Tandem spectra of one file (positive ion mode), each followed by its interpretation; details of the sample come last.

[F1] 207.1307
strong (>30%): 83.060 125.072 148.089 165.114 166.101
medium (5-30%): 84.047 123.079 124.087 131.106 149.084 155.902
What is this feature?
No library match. Formula: undetermined. Small ions: 124.087 C6H10N3+. tR 7.3 min.

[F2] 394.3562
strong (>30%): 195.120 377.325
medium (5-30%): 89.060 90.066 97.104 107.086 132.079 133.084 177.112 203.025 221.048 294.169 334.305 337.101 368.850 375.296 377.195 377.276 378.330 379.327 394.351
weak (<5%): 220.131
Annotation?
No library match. Formula: undetermined. Small ions: 107.086 C8H11+, 89.060 C4H9O2+. Commonly read as 89.060 (polyethylene glycol unit), though other structures fit. tR 6.8 min.

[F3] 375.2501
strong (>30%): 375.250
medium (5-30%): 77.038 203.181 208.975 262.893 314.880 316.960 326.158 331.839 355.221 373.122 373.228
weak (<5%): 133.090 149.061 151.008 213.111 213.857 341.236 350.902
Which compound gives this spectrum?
Composition C21H36NaO4+; not identified further. This ion alone may not settle the call. tR 6.3 min.

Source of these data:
Species: Homo sapiens
Mass spectrometer: maXis
Run details: material: feces
Study: Danone fermentation study
Tags: fecal, fermentation, fermented foods
MassIVE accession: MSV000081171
